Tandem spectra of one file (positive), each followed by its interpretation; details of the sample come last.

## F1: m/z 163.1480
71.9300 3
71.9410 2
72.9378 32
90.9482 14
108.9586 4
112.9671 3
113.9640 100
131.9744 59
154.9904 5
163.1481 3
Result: Composition C12H19+; not identified further. A better scan would help confirm this. Some main peaks are unassigned, so the spectrum may be mixed. Retention 437 s.

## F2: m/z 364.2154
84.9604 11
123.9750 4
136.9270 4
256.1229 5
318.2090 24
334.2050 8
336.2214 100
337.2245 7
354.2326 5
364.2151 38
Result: Formula candidates: C17H34NO5S+ (score 0.25, explains 41%). Neutral losses: CO to 336.2214. Retention 438 s.

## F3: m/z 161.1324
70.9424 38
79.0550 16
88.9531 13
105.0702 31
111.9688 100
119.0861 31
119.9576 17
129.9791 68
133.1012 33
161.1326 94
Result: Composition C12H17+; not identified further. A better scan would help confirm this. Some main peaks are unassigned, so the spectrum may be mixed. Retention 439 s.

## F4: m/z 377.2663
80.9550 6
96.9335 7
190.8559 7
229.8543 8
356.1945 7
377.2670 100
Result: Best ion formula, uncertain: C21H38NaO4+. Another ion of the same compound would help confirm this. Retention 444 s.

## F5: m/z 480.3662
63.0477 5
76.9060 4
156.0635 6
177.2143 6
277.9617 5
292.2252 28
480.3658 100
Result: Best ion formula, uncertain: C26H51NNaO5+. Estimated probability 0.50. Retention 445 s.
Assigned peaks: m/z 156.0635 C5H11NNaO3+; m/z 292.2252 C16H31NNaO2+; m/z 480.3658 precursor

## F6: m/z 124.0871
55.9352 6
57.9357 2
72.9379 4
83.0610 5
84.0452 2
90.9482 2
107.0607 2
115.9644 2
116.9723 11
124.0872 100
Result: Best ion formula, uncertain: C6H10N3+. Retention 446 s.

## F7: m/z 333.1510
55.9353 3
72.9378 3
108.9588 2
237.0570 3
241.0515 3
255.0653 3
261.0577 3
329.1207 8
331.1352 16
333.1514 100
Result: Probably not a sample metabolite as such: iron adduct ion, FeC16H27N3O+. A better scan would help confirm this. Estimated probability 0.67. Retention 448 s.

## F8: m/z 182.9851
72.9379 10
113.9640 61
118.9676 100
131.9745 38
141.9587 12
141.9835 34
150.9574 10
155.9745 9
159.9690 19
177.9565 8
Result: Likely inorganic or metal-containing ion. Estimated probability 0.80. Retention 450 s.

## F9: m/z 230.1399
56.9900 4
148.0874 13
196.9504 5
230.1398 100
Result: Ion C12H16N5+, likely [M+H]+ of C12H15N5; structure open. Estimated probability 0.72. Retention 452 s.
Assigned peaks: m/z 148.0874 C8H10N3+; m/z 230.1398 precursor

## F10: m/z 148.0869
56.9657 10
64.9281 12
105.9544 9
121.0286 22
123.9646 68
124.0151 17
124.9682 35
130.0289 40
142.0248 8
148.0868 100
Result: Best ion formula, uncertain: C8H10N3+. Some main peaks are unassigned, so the spectrum may be mixed. Retention 452 s.

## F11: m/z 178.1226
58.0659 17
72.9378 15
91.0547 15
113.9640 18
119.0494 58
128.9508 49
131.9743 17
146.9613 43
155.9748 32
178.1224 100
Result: Composition C11H16NO+; not identified further. Some main peaks are unassigned, so the spectrum may be mixed. Retention 454 s.

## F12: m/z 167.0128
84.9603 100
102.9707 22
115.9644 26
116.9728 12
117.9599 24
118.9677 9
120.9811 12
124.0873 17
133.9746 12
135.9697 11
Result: Likely inorganic or metal-containing ion. Estimated probability 0.80. Retention 456 s.

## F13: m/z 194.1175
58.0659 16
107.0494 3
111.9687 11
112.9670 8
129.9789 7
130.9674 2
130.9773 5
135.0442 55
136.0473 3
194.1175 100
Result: [M]+ of C11H16NO2; best candidate, uncertain: (4-carboxyphenyl)methyl-trimethylazanium, C[N+](C)(C)Cc1ccc(C(=O)O)cc1. Estimated probability 0.52. Retention 457 s.
Ranked candidates for C11H16NO2 [M]+: (4-carboxyphenyl)methyl-trimethylazanium, C[N+](C)(C)Cc1ccc(C(=O)O)cc1: 52%; other: 48%
Assigned peaks: m/z 58.0659 C3H8N+; m/z 107.0494 C7H7O+; m/z 135.0442 C8H7O2+; m/z 194.1175 precursor

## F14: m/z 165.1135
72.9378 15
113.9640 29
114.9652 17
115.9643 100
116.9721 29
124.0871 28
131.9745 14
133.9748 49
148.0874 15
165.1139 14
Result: Best ion formula, uncertain: C8H13N4+. A better scan would help confirm this. Some main peaks are unassigned, so the spectrum may be mixed. Retention 457 s.

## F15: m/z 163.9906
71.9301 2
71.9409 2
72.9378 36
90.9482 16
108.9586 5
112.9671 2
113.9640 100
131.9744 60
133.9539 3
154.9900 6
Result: Likely inorganic or metal-containing ion. Estimated probability 0.80. Retention 464 s.

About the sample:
Sample origin: Rattus norvegicus
Acquired on: Q Exactive
Extract: methanol-water methanol-water (4:1)
Latitude and longitude as deposited: 42.06 N, 87.67 W
Material: blood plasma
Treatment: prebiotic diet (GOS and polydextrose)
Time: time point 4
Method: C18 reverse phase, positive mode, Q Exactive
Sleep: sleep deprivation
Strain: Sprague Dawley
Study: ONR Primary - Stool and Plasma
Repository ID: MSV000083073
